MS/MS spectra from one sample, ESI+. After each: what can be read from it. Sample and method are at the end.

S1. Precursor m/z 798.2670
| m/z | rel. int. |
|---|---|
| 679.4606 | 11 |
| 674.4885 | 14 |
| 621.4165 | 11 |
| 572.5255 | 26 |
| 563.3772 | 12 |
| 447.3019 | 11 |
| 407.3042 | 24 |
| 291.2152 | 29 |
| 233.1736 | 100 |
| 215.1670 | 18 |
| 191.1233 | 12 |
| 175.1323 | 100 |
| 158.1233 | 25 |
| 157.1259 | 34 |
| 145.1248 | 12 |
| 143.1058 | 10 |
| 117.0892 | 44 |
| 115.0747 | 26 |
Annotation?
Formula: undetermined. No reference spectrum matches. It comes off at 9.9 min.

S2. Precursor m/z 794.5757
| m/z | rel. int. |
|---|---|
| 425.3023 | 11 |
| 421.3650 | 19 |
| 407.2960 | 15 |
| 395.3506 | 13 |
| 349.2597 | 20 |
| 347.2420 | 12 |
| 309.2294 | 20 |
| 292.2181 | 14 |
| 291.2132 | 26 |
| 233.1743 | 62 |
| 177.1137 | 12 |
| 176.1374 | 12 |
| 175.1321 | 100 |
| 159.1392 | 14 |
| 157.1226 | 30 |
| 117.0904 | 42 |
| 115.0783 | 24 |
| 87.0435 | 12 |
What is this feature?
Ion formula probably C45H80NO10+. Confidence 0.53. It comes off at 10.1 min.
Annotated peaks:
  m/z 87.0435 C4H7O2+
  m/z 117.0904 C6H13O2+
  m/z 157.1226 C9H17O2+
  m/z 175.1321 C9H19O3+
  m/z 233.1743 C12H25O4+
  m/z 292.2181 C22H28+•
  m/z 309.2294 C18H31NO3+•
  m/z 347.2420 C18H35O6+
  m/z 349.2597 C18H37O6+
  m/z 395.3506 C25H47O3+
  m/z 407.2960 C28H39O2+

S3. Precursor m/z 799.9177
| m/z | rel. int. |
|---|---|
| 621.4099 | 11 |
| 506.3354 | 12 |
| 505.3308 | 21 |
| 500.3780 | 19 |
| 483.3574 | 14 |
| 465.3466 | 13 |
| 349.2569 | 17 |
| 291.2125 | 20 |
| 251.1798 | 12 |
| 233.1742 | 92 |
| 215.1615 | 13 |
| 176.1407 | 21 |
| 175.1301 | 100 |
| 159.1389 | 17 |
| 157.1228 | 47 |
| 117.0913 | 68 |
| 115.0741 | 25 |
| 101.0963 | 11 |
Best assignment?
Fragments with one fitting formula: 157.1228 C9H17O2+, 117.0913 C6H13O2+, 101.0963 C6H13O+. Formula: undetermined. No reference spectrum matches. It comes off at 10.2 min.

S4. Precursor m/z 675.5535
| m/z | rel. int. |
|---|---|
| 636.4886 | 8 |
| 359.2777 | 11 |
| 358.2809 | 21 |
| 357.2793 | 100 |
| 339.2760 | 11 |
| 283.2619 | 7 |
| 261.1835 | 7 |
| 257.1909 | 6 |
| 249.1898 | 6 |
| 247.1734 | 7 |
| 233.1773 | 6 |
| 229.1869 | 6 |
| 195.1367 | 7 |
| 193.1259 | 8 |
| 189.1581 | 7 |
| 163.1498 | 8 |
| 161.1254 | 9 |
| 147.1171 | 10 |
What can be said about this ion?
Fragments with one fitting formula: 147.1171 C11H15+. Formula: undetermined. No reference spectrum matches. It comes off at 10.3 min.

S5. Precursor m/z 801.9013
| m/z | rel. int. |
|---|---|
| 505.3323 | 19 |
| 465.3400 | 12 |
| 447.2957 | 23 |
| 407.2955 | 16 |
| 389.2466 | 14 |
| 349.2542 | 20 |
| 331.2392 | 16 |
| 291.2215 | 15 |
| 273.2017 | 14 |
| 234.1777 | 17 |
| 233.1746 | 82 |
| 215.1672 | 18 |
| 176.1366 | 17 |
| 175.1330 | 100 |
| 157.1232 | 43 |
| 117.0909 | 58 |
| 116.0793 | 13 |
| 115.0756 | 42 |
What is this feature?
Fragments with one fitting formula: 117.0909 C6H13O2+, 115.0756 C6H11O2+. Formula: undetermined. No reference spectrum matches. It comes off at 10.4 min.

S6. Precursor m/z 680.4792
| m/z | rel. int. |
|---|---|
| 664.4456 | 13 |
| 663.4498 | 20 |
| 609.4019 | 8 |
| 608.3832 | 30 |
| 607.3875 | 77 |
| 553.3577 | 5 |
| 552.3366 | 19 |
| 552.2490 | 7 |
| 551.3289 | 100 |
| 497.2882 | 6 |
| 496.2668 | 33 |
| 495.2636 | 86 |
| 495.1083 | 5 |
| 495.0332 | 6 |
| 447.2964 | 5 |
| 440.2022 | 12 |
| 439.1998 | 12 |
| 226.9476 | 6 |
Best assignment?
Ion formula probably C42H67NO4P+. Class: Organic phosphoric acids and derivatives. Confidence 0.86. It comes off at 11.8 min.
Annotated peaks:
  m/z 495.2636 C30H40O4P+
  m/z 551.3289 C34H48O4P+
  m/z 552.3366 C34H49O4P+•
  m/z 607.3875 C38H56O4P+ loss of C4H11N
  m/z 608.3832 C37H55NO4P+ loss of C5H12
  m/z 663.4498 C42H64O4P+ loss of NH3
  m/z 664.4456 C41H63NO4P+ loss of CH4

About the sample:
Organism: Mus musculus
Instrument: maXis
Preparation in this study: Fecal extracts analysed by LC-MS/MS on a maXis qTOF instrument; solvent blanks were run between samples.
Sample: treatment: antibiotics (ampicillin, vancomycin, neomycin, metronidazole) and bile acid gavage; method: maXis qTOF, LC-MS/MS; time: before antibiotics; material: feces
Title: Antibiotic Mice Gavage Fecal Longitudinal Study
Keywords: Bile Acids, Gavage Mice, Fecal Longitudinal
